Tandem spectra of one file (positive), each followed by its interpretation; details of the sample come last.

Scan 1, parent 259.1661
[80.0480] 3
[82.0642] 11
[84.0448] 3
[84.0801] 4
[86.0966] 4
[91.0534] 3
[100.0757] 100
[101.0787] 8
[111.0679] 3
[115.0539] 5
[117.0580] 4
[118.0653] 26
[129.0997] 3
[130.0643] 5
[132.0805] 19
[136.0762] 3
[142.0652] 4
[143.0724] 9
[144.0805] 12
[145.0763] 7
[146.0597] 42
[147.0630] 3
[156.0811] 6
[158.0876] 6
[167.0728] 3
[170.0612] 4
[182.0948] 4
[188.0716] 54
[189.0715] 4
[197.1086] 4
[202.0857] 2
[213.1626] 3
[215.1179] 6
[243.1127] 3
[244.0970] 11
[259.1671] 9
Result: Ion C12H23N2O4+, likely [M+H]+ of C12H22N2O4; structure open. Class: Carboxylic acids and derivatives. This scan alone may not settle the call. RT = 156 s.
Peak formulas, by exact mass: 259.1671 = precursor | 156.0811 = C11H10N+ (loss of CH13NO4) | 146.0597 = C9H8NO+ (loss of C3H15NO3) | 145.0763 = C9H9N2+ (loss of C3H14O4) | 144.0805 = C10H10N+ (loss of C2H13NO4) | 132.0805 = C9H10N+ (loss of C3H13NO4) | 130.0643 = C9H8N+ (loss of C3H15NO4) | 118.0653 = C8H8N+ (loss of C4H15NO4) | 115.0539 = C9H7+ (loss of C3H16N2O4) | 100.0757 = C5H10NO+ (loss of C7H13NO3) | 82.0642 = C5H8N+ (loss of C7H15NO4)

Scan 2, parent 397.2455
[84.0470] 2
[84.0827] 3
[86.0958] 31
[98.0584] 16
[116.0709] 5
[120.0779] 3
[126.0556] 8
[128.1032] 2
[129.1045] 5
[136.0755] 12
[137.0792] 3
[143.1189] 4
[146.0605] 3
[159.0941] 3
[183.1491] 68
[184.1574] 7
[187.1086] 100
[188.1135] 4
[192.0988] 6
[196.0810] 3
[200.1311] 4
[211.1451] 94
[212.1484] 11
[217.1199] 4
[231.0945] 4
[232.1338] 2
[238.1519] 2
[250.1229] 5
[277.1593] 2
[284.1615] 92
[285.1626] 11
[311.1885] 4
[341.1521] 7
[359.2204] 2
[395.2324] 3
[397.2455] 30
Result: Ion C19H33N4O5+, likely [M+H]+ of C19H32N4O5; structure open. RT = 157 s.
Structure candidates for C19H32N4O5 [M+H]+, most likely first: CCC(C)C(N)C(=O)N1CCCC1C(=O)N1CCCC1C(=O)NC(C)C(=O)O (in silico) 9% | CC(C)CC(N)C(=O)N1CCCC1C(=O)N1CCCC1C(=O)NC(C)C(=O)O (in silico) 8% | something else 83%
Peak formulas, by exact mass: 397.2455 = precursor | 284.1615 = C15H24O5+• | 250.1229 = C17H16NO+ (loss of C2H17N3O4) | 183.1491 = C10H19N2O+ | 136.0755 = C8H10NO+ | 126.0556 = C6H8NO2+ | 116.0709 = C5H10NO2+ | 86.0958 = C5H12N+

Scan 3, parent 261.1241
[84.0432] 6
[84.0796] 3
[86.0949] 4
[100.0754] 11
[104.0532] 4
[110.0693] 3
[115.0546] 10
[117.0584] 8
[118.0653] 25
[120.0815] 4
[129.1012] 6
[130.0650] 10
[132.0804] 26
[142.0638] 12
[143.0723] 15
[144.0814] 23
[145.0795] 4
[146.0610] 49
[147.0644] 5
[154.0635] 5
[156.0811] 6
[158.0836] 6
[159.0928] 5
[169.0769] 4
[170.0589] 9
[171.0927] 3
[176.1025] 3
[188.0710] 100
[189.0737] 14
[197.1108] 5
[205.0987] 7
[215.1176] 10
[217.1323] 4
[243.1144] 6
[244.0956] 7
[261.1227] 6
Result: Tentatively 3-(1H-indol-3-yl)-2-(2-oxopropylamino)propanoic acid, CC(=O)CNC(Cc1c[nH]c2ccccc12)C(=O)O or a related isomer (C14H16N2O3, [M+H]+). RT = 157 s.
Structure candidates for C14H16N2O3 [M+H]+, most likely first: 3-(1H-indol-3-yl)-2-(2-oxopropylamino)propanoic acid, CC(=O)CNC(Cc1c[nH]c2ccccc12)C(=O)O 32% | something else 68%
Peak formulas, by exact mass: 261.1227 = precursor | 244.0956 = C14H14NO3+ (loss of NH3) | 215.1176 = C13H15N2O+ (loss of CH2O2) | 188.0710 = C11H10NO2+ (loss of C3H7NO) | 170.0589 = C11H8NO+ (loss of C3H9NO2) | 156.0811 = C11H10N+ (loss of C3H7NO3) | 144.0814 = C10H10N+ (loss of C4H7NO3) | 143.0723 = C10H9N+• | 132.0804 = C9H10N+ (loss of C5H7NO3) | 130.0650 = C9H8N+ (loss of C5H9NO3) | 129.1012 = C6H13N2O+ (loss of C8H4O2) | 118.0653 = C8H8N+ (loss of C6H9NO3) | 115.0546 = C9H7+ (loss of C5H10N2O3) | 100.0754 = C5H10NO+ (loss of C9H7NO2)

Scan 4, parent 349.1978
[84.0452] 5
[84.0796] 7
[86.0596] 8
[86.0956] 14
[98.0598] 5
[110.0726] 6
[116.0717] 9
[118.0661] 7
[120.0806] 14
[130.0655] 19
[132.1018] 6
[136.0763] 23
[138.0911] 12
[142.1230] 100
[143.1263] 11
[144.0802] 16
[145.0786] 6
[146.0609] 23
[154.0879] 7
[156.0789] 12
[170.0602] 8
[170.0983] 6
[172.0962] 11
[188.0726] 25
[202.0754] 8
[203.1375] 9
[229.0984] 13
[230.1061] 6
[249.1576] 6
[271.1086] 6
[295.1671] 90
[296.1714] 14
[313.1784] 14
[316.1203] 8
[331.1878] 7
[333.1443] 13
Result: Small ions: 144.0802 C10H10N+, 142.1230 C8H16NO+, 138.0911 C8H12NO+, 132.1018 C6H14NO2+, 130.0655 C9H8N+, 120.0806 C8H10N+, 98.0598 C5H8NO+, 86.0596 C4H8NO+. Formula: undetermined. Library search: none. RT = 158 s

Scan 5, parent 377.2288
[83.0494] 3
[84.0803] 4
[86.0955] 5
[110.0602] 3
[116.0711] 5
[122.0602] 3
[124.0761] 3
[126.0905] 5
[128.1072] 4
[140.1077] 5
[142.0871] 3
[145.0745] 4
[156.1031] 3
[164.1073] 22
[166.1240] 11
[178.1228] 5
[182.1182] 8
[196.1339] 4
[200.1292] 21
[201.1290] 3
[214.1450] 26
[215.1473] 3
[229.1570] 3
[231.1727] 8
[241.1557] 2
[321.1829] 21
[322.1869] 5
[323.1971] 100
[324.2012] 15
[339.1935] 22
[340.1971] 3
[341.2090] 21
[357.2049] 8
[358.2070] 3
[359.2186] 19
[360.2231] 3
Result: Tentative formulas, best first: C17H33N2O7+ (43% of fragment height). If right, neutral C17H32N2O7, [M+H]+. Under C17H33N2O7+: peaks explained: 359.2186 C17H31N2O6+, 323.1971 C17H27N2O4+, 182.1182 C10H16NO2+, 178.1228 C11H16NO+, 164.1073 C10H14NO+, 140.1077 C8H14NO+, 128.1072 C7H14NO+, 126.0905 C7H12NO+, 116.0711 C5H10NO2+, 86.0955 C5H12N+. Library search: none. RT = 161 s

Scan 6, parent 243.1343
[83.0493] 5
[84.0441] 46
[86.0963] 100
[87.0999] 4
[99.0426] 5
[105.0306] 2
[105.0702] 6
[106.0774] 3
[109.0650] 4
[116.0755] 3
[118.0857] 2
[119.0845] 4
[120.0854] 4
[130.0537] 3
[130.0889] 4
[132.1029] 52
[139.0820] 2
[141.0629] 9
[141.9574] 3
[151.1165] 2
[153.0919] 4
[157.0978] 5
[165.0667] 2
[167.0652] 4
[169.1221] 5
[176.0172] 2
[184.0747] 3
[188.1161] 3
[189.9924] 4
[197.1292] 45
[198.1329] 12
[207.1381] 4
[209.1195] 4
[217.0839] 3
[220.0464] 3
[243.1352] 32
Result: Ion C11H19N2O4+, likely [M+H]+ of C11H18N2O4; structure open. RT = 165 s.
Structure candidates for C11H18N2O4 [M+H]+, most likely first: Pyroglutamylleucine, CC(C)CC(NC(=O)C1CCC(=O)N1)C(=O)O 13% | CC(C)CC1NC(=O)C(CCC(=O)O)NC1=O 3% | something else 84%
Peak formulas, by exact mass: 243.1352 = precursor | 197.1292 = C10H17N2O2+ (loss of CH2O2) | 169.1221 = C10H17O2+ (loss of CH2N2O2) | 157.0978 = C7H13N2O2+ (loss of C4H6O2) | 109.0650 = C7H9O+ (loss of C4H10N2O3) | 105.0702 = C8H9+ (loss of C3H10N2O4) | 86.0963 = C5H12N+ (loss of C6H7NO4) | 84.0441 = C4H6NO+ (loss of C7H13NO3) | 83.0493 = C5H7O+ (loss of C6H12N2O3)

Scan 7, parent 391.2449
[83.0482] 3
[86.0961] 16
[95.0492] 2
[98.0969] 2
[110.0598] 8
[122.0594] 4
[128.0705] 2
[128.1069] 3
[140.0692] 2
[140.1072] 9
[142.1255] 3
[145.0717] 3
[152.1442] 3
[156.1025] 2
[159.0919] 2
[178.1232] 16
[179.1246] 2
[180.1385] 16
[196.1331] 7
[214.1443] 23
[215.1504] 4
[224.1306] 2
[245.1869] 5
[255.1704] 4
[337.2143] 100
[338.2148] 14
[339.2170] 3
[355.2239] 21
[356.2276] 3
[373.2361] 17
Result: Ion C18H35N2O7+, likely [M+H]+ of C18H34N2O7; structure open. RT = 166 s

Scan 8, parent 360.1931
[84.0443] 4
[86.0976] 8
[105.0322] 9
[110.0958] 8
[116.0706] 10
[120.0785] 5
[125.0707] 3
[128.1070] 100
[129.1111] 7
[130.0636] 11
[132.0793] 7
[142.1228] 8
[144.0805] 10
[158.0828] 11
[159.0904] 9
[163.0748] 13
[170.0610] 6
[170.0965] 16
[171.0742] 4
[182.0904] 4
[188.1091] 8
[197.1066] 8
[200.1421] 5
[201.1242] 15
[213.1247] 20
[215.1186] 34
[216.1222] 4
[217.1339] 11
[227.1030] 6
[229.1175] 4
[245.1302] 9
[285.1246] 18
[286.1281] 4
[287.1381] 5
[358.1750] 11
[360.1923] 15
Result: Ion C19H26N3O4+, likely [M+H]+ of C19H25N3O4; structure open. RT = 167 s.
Peak formulas, by exact mass: 360.1923 = precursor | 287.1381 = C16H19N2O3+ (loss of C3H7NO) | 227.1030 = C10H15N2O4+ (loss of C9H11N) | 217.1339 = C13H17N2O+ (loss of C6H9NO3) | 215.1186 = C13H15N2O+ (loss of C6H11NO3) | 201.1242 = C9H17N2O3+ (loss of C10H9NO) | 197.1066 = C13H13N2+ (loss of C6H13NO4) | 170.0965 = C12H12N+ (loss of C7H14N2O4) | 163.0748 = C10H11O2+ (loss of C9H15N3O2) | 158.0828 = C10H10N2+• | 144.0805 = C10H10N+ | 142.1228 = C8H16NO+ | 128.1070 = C7H14NO+ | 116.0706 = C5H10NO2+ | 110.0958 = C7H12N+

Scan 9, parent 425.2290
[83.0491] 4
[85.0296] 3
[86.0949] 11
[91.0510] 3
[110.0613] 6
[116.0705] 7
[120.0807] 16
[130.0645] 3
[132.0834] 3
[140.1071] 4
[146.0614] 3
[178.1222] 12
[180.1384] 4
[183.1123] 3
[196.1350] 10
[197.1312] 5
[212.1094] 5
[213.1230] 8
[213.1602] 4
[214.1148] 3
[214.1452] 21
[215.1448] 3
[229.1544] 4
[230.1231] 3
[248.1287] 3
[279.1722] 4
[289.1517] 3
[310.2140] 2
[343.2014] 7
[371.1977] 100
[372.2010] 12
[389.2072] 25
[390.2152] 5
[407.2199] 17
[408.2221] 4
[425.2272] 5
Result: Ion C21H33N2O7+, likely [M+H]+ of C21H32N2O7; structure open. RT = 167 s.
Peak formulas, by exact mass: 425.2272 = precursor | 389.2072 = C21H29N2O5+ (loss of 2 H2O) | 371.1977 = C21H27N2O4+ (loss of 3 H2O) | 343.2014 = C20H27N2O3+ (loss of CH6O4) | 229.1544 = C11H21N2O3+ (loss of C10H12O4) | 213.1602 = C11H21N2O2+ | 213.1230 = C10H17N2O3+ | 180.1384 = C11H18NO+ | 178.1222 = C11H16NO+ | 140.1071 = C8H14NO+ | 120.0807 = C8H10N+ | 116.0705 = C5H10NO2+ | 83.0491 = C5H7O+

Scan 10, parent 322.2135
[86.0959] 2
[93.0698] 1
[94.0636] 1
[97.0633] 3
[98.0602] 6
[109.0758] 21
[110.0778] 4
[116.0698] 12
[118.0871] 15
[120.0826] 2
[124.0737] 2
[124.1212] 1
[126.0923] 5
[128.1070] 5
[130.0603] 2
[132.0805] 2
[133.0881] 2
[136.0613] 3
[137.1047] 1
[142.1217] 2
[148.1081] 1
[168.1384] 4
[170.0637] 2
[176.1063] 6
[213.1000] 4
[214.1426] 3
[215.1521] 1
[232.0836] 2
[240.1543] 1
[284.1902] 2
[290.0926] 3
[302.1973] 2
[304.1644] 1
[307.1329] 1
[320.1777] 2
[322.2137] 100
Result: Ion formula probably C17H28N3O3+. RT = 168 s.
Peak formulas, by exact mass: 322.2137 = precursor | 176.1063 = C11H14NO+ (loss of C6H14N2O2) | 168.1384 = C10H18NO+ (loss of C7H10N2O2) | 148.1081 = C5H14N3O2+ (loss of C12H14O) | 142.1217 = C8H16NO+ (loss of C9H12N2O2) | 132.0805 = C9H10N+ (loss of C8H18N2O3) | 130.0603 = C4H8N3O2+ (loss of C13H20O) | 128.1070 = C7H14NO+ (loss of C10H14N2O2) | 118.0871 = C5H12NO2+ | 116.0698 = C5H10NO2+ | 109.0758 = C6H9N2+ | 98.0602 = C5H8NO+ | 93.0698 = C7H9+ | 86.0959 = C5H12N+

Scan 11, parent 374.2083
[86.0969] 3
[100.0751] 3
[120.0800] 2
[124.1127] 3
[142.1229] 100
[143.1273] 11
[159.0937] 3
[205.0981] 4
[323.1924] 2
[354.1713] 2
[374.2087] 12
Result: Ion formula probably C20H28N3O4+. RT = 171 s.
Peak formulas, by exact mass: 374.2087 = precursor | 142.1229 = C8H16NO+

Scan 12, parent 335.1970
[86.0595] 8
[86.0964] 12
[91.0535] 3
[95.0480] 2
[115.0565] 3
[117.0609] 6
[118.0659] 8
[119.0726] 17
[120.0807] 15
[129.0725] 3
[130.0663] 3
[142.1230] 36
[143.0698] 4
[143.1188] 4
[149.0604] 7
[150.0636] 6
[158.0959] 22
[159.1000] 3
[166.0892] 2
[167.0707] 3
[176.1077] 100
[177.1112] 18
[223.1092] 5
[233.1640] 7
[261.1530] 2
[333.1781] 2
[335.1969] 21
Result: Ion C18H27N2O4+, likely [M+H]+ of C18H26N2O4; structure open. RT = 171 s.
Peak formulas, by exact mass: 335.1969 = precursor | 233.1640 = C14H21N2O+ (loss of C4H6O3) | 176.1077 = C11H14NO+ (loss of C7H13NO3) | 158.0959 = C11H12N+ (loss of C7H15NO4) | 149.0604 = C9H9O2+ (loss of C9H18N2O2) | 142.1230 = C8H16NO+ (loss of C10H11NO3) | 120.0807 = C8H10N+ | 119.0726 = C8H9N+• | 118.0659 = C8H8N+ | 86.0964 = C5H12N+ | 86.0595 = C4H8NO+

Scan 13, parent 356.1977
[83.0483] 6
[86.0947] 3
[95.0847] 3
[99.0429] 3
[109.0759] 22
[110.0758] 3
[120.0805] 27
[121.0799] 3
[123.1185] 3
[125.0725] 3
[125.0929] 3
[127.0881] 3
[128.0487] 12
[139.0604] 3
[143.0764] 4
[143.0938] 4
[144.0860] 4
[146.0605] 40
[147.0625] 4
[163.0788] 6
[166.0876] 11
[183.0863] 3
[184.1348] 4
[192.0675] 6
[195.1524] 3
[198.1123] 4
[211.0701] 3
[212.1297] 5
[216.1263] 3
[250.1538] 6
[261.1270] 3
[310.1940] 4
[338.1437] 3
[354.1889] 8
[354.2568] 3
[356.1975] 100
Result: Ion C20H26N3O3+, likely [M+H]+ of C20H25N3O3; structure open. RT = 172 s.
Peak formulas, by exact mass: 356.1975 = precursor | 261.1270 = C19H17O+ (loss of CH9N3O2) | 250.1538 = C13H20N3O2+ (loss of C7H6O) | 212.1297 = C14H16N2+• | 198.1123 = C10H16NO3+ (loss of C10H10N2) | 192.0675 = C13H8N2+• | 146.0605 = C9H8NO+ | 128.0487 = C9H6N+ | 120.0805 = C8H10N+ | 109.0759 = C6H9N2+ | 95.0847 = C7H11+ | 83.0483 = C5H7O+

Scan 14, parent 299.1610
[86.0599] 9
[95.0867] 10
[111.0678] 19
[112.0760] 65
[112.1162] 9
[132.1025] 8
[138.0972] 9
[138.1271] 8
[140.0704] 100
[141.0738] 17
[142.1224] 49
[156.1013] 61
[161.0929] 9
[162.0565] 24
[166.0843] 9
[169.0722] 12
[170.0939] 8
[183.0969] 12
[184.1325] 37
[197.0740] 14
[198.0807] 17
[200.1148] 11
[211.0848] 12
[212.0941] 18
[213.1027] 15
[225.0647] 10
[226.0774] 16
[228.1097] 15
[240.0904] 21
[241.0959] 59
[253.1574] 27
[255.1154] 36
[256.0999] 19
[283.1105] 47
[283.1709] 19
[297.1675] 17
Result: Ion formula probably C14H23N2O5+. RT = 172 s.
Peak formulas, by exact mass: 228.1097 = C10H16N2O4+• | 213.1027 = C13H13N2O+ (loss of CH10O4) | 212.0941 = C13H12N2O+• | 184.1325 = C10H18NO2+ (loss of C4H5NO3) | 183.0969 = C5H15N2O5+ (loss of C9H8) | 156.1013 = C8H14NO2+ (loss of C6H9NO3) | 142.1224 = C8H16NO+ (loss of C6H7NO4) | 140.0704 = C7H10NO2+ (loss of C7H13NO3) | 138.1271 = C9H16N+ (loss of C5H7NO5) | 132.1025 = C6H14NO2+ (loss of C8H9NO3) | 112.0760 = C6H10NO+ (loss of C8H13NO4) | 86.0599 = C4H8NO+

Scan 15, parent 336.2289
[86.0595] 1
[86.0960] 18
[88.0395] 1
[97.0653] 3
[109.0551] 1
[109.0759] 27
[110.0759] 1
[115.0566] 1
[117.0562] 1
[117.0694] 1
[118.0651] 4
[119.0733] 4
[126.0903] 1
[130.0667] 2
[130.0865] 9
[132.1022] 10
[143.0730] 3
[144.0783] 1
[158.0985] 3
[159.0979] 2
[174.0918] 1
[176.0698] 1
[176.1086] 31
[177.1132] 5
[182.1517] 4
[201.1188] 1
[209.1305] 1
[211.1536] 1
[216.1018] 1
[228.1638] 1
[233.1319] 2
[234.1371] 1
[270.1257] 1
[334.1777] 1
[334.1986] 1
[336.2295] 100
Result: Small ions: 132.1022 C6H14NO2+, 130.0865 C6H12NO2+, 118.0651 C8H8N+, 109.0759 C6H9N2+, 97.0653 C6H9O+, 86.0960 C5H12N+. Formula: undetermined. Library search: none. RT = 174 s

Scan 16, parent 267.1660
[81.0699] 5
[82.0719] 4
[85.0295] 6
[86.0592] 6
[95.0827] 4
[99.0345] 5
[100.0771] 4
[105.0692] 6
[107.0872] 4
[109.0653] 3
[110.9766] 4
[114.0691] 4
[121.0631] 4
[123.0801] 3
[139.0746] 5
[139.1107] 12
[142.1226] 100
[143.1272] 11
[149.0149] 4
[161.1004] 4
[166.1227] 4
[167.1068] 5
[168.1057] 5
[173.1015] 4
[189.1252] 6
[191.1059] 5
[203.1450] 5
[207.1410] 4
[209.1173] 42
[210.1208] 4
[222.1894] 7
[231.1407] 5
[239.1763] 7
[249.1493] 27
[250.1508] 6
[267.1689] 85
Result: Small ions: 142.1226 C8H16NO+. Formula: undetermined. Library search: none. RT = 180 s

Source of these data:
Source: Homo sapiens
MS platform: maXis
This injection: material: stool; recent antibiotic use: <1 month; extract: ethanol extraction; clinical group: rotavirus vaccine non-responder
Dataset: CMI - UVA Fecal Metabolomics 10.11.2018
